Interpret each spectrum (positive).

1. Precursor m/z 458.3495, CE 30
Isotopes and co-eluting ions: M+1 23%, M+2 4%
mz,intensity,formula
315.1813,999,C16H27O6+
89.0600,765,
133.0863,571,
121.0652,569,C8H9O+
165.0916,407,C10H13O2+
441.3228,391,C25H45O6+
71.0858,227,C5H11+
209.1183,178,C12H17O3+
247.2065,178,C17H27O+
291.2327,166,
85.1015,146,C6H13+
147.0808,105,C10H11O+
177.1128,99,
227.1283,46,C12H19O4+
135.0808,43,C9H11O+
271.1562,25,
93.0701,23,
315.2236,22,
Annotation?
Tentatively CCCCCCCCCc1ccc(OCCOCCOCCOCCOCCO)cc1 or a related isomer (C25H44O6, [M+NH4]+). Class: Benzene and substituted derivatives. tR 105 s.
Chance of each structure for C25H44O6 [M+NH4]+: CCCCCCC(C)(C)c1ccc(OCCOCCOCCOCCOCCO)cc1: 0.28 | CCCCCCCCCc1ccc(OCCOCCOCCOCCOCCO)cc1: 0.14 | other: 0.58

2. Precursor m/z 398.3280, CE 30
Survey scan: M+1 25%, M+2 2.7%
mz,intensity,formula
121.0654,999,C8H9O+
89.0599,901,
272.1588,751,
122.0687,571,
197.9660,489,
166.0948,484,
165.0921,460,C10H13O2+
271.1559,437,
133.0864,269,
71.0857,242,C5H11+
227.1280,201,C12H19O4+
398.3245,168,C23H44NO4+ precursor
165.1747,114,
262.9239,112,
269.0403,104,
What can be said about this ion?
Likely formula C23H40O4 ([M+NH4]+, ion C23H44NO4+). Class: Phenol ethers. tR 106 s.

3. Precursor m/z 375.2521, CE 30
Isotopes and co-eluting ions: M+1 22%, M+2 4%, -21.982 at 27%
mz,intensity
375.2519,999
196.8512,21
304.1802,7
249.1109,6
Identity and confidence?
Ion formula probably C21H36NaO4+. tR 106 s.

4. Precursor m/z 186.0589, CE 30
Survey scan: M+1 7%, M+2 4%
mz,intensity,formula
186.0589,999,C8H12NO2S+ precursor
106.0656,63,C7H8N+
168.0483,20,C8H10NOS+
93.0578,13,C6H7N+•
Annotation?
Ion formula probably C8H12NO2S+. The call may need more than this one scan. tR 106 s.

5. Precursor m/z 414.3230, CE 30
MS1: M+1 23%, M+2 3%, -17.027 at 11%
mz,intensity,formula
271.1552,999,C14H23O5+
121.0652,537,C8H9O+
89.0601,500,
165.0917,369,C10H13O2+
133.0865,246,
397.2957,217,C23H41O5+
71.0859,168,C5H11+
85.1016,125,C6H13+
209.1178,118,C12H17O3+
291.2333,87,
247.2061,84,
183.1026,67,C10H15O3+
177.1127,64,
147.0805,55,C10H11O+
93.0700,44,C7H9+
149.0966,37,
135.0806,22,
Which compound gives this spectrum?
Likely formula C23H40O5 ([M+NH4]+, ion C23H44NO5+). tR 107 s.
Chance of each structure for C23H40O5 [M+NH4]+: CCCCCCC(C)(C)c1ccc(OCCOCCOCCOCCO)cc1: 0.30 | other: 0.70

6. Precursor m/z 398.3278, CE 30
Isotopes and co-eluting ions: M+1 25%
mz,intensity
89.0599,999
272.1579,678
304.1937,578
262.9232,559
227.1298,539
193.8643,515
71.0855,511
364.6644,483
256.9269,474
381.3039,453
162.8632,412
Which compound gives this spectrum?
Ion formula probably C23H44NO4+. Some main peaks are unassigned, so the spectrum may be mixed. tR 108 s.

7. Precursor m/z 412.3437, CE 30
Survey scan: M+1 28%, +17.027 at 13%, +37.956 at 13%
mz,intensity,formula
121.0653,999,C8H9O+
165.0922,735,C10H13O2+
271.1544,606,
89.0600,560,
What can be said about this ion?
Likely formula C24H42O4 ([M+NH4]+, ion C24H46NO4+). Class: Phenol ethers. tR 109 s.
Chance of each structure for C24H42O4 [M+NH4]+: 2-[2-(2-dodecoxyethoxy)ethoxy]ethoxybenzene, CCCCCCCCCCCCOCCOCCOCCOc1ccccc1: 0.42 | 2-[2-[2-(4-dodecylphenoxy)ethoxy]ethoxy]ethanol, CCCCCCCCCCCCc1ccc(OCCOCCOCCO)cc1: 0.05 | other: 0.53

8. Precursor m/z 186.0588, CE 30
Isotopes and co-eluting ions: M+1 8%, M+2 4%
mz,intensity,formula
186.0588,999,C8H12NO2S+ precursor
106.0655,60,C7H8N+
168.0481,19,C8H10NOS+
93.0576,12,C6H7N+•
84.9599,6,
What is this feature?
Ion formula probably C8H12NO2S+. The call may need more than this one scan. tR 109 s.

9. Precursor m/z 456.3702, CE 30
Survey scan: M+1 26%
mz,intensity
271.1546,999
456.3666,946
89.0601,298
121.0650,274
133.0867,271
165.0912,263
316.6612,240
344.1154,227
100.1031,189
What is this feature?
Low-mass fragments fit 133.0867 C6H13O3+, 121.0650 C8H9O+, 89.0601 C4H9O2+. tR 110 s.

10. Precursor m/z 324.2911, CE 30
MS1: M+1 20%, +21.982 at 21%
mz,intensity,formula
324.2914,999,C20H38NO2+ precursor
95.0859,330,C7H11+
81.0701,327,C6H9+
306.2802,208,C20H36NO+
109.1017,203,C8H13+
307.2658,177,
123.1172,115,C9H15+
198.0212,114,
245.2272,111,C18H29+
83.0859,107,C6H11+
93.0703,101,C7H9+
79.0548,71,C6H7+
107.0858,49,C8H11+
121.1017,49,C9H13+
304.1812,43,
263.2387,43,C18H31O+
97.1016,41,C7H13+
119.0852,35,C9H11+
Best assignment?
Probably NAE 18:2, C20H37NO2, as [M+H]+. tR 110 s.

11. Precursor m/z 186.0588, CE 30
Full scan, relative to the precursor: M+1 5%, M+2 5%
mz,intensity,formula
186.0588,999,C8H12NO2S+ precursor
106.0655,58,C7H8N+
168.0485,19,C8H10NOS+
93.0576,9,C6H7N+•
Identity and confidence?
Ion formula probably C8H12NO2S+. The call may need more than this one scan. tR 111 s.

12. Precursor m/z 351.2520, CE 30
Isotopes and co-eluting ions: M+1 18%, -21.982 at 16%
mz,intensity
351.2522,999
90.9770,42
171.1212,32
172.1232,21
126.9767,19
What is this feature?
Ion formula C19H36NaO4+; adduct and structure open. Another ion of the same compound would help confirm this. tR 112 s.

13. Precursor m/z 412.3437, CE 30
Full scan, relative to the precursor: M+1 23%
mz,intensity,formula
121.0651,999,C8H9O+
89.0601,789,
272.1589,690,
71.0858,476,C5H11+
271.1551,431,
165.0912,410,C10H13O2+
122.0686,267,
133.0864,239,
412.3433,215,C24H46NO4+ precursor
85.1016,205,C6H13+
166.0940,160,
128.0531,113,
133.9620,106,
Best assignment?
Likely formula C24H42O4 ([M+NH4]+, ion C24H46NO4+). Class: Phenol ethers. tR 114 s.
Chance of each structure for C24H42O4 [M+NH4]+: 2-[2-(2-dodecoxyethoxy)ethoxy]ethoxybenzene, CCCCCCCCCCCCOCCOCCOCCOc1ccccc1: 0.48 | 2-[2-[2-(4-dodecylphenoxy)ethoxy]ethoxy]ethanol, CCCCCCCCCCCCc1ccc(OCCOCCOCCO)cc1: 0.18 | other: 0.34

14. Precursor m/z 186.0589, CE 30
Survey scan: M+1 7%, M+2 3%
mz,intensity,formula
186.0588,999,C8H12NO2S+ precursor
106.0655,59,C7H8N+
168.0483,20,C8H10NOS+
93.0578,11,C6H7N+•
Annotation?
Ion formula probably C8H12NO2S+. The call may need more than this one scan. tR 114 s.

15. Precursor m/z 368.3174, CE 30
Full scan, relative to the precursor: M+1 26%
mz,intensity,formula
121.0655,999,C8H9O+
155.1435,664,C10H19O+
243.8570,659,
122.1587,597,
85.1017,554,C6H13+
What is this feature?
Ion formula probably C22H42NO3+. tR 115 s.

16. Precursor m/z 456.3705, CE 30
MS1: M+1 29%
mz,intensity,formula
271.1543,999,C14H23O5+
456.3721,348,C26H50NO5+ precursor
311.2414,281,
133.0863,266,
121.0661,245,C8H9O+
346.7487,242,
94.9588,228,
71.0853,222,C5H11+
What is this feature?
Likely formula C26H46O5 ([M+NH4]+, ion C26H50NO5+). This scan alone may not settle the call. tR 116 s.
Chance of each structure for C26H46O5 [M+NH4]+: 2-[2-[2-(2-dodecoxyethoxy)ethoxy]ethoxy]ethoxybenzene, CCCCCCCCCCCCOCCOCCOCCOCCOc1ccccc1: 0.41 | other: 0.59

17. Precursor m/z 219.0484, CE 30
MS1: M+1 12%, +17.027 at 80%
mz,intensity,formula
141.0010,999,C6H5O2S+ from *S(=O)(=O)c1ccccc1
219.0481,922,C12H11O2S+ precursor
95.0495,729,C6H7O+
105.0450,228,
82.9453,206,
77.0389,40,
90.9772,35,
89.0603,25,
Which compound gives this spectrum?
[M+H]+ of C12H10O2S, probably Diphenylsulfone, O=S(=O)(c1ccccc1)c1ccccc1. Class: Benzene and substituted derivatives. tR 116 s.
Chance of each structure for C12H10O2S [M+H]+: Diphenylsulfone, O=S(=O)(c1ccccc1)c1ccccc1: 0.88 | other: 0.12

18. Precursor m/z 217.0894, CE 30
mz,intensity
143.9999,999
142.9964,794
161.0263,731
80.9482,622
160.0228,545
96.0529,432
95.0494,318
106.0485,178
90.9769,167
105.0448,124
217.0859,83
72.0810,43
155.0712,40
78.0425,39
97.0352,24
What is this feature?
Precursor loses C4H8 to 161.0263. Low-mass fragments fit 95.0494 C6H7O+. tR 116 s.

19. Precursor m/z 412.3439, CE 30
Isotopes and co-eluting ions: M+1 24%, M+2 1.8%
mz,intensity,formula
121.0654,999,C8H9O+
89.0602,557,
272.1588,527,
71.0860,377,C5H11+
412.3434,372,C24H46NO4+ precursor
85.1017,284,C6H13+
304.9590,248,
215.9363,237,
80.1107,234,
294.2546,233,
What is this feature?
Likely formula C24H42O4 ([M+NH4]+, ion C24H46NO4+). Class: Phenol ethers. tR 117 s.
Chance of each structure for C24H42O4 [M+NH4]+: 2-[2-(2-dodecoxyethoxy)ethoxy]ethoxybenzene, CCCCCCCCCCCCOCCOCCOCCOc1ccccc1: 0.48 | 2-[2-[2-(4-dodecylphenoxy)ethoxy]ethoxy]ethanol, CCCCCCCCCCCCc1ccc(OCCOCCOCCO)cc1: 0.18 | other: 0.34

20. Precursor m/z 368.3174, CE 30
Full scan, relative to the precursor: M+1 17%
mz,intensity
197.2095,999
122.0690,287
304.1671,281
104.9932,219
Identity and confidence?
Ion formula probably C22H42NO3+. This scan alone may not settle the call. Some main peaks are unassigned, so the spectrum may be mixed. tR 118 s.

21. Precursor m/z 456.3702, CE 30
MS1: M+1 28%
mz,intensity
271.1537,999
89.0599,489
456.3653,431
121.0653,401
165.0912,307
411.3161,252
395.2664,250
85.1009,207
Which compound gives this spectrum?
Likely formula C26H46O5 ([M+NH4]+, ion C26H50NO5+). tR 118 s.

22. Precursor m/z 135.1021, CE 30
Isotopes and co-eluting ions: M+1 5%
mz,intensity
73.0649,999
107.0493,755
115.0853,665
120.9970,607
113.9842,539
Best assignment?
Likely formula C6H14O3 ([M+H]+, ion C6H15O3+). Some main peaks are unassigned, so the spectrum may be mixed. tR 119 s.

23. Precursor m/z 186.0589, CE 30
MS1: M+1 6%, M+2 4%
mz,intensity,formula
186.0589,999,C8H12NO2S+ precursor
106.0655,61,C7H8N+
168.0480,20,C8H10NOS+
93.0575,12,C6H7N+•
Annotation?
Ion formula probably C8H12NO2S+. The call may need more than this one scan. tR 119 s.

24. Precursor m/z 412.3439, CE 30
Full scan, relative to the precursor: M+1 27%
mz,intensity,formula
89.0600,999,
271.1563,866,
121.0652,606,C8H9O+
412.3454,578,C24H46NO4+ precursor
85.1016,451,C6H13+
166.0945,422,
165.0921,391,C10H13O2+
272.1587,348,
133.0866,328,
122.0682,310,
340.2339,296,
71.0855,269,C5H11+
354.7305,245,
76.9465,237,
Identity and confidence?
Likely formula C24H42O4 ([M+NH4]+, ion C24H46NO4+). Class: Phenol ethers. tR 120 s.
Chance of each structure for C24H42O4 [M+NH4]+: 2-[2-(2-dodecoxyethoxy)ethoxy]ethoxybenzene, CCCCCCCCCCCCOCCOCCOCCOc1ccccc1: 0.48 | 2-[2-[2-(4-dodecylphenoxy)ethoxy]ethoxy]ethanol, CCCCCCCCCCCCc1ccc(OCCOCCOCCO)cc1: 0.18 | other: 0.34

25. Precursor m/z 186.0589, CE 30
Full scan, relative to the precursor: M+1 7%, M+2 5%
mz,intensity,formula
186.0589,999,C8H12NO2S+ precursor
106.0655,56,C7H8N+
168.0482,18,C8H10NOS+
93.0576,11,C6H7N+•
What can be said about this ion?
Ion formula probably C8H12NO2S+. The call may need more than this one scan. tR 122 s.

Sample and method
Species: Homo sapiens
MS platform: Thermo Q Exactive Plus Orbitrap
Study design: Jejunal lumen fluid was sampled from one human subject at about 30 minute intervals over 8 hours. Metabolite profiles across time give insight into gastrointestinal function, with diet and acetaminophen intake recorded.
Method: CSH, positive mode
Time: time point 10
Material: jejunum lumen supernatant
Run details: factor: Time point 10
Title: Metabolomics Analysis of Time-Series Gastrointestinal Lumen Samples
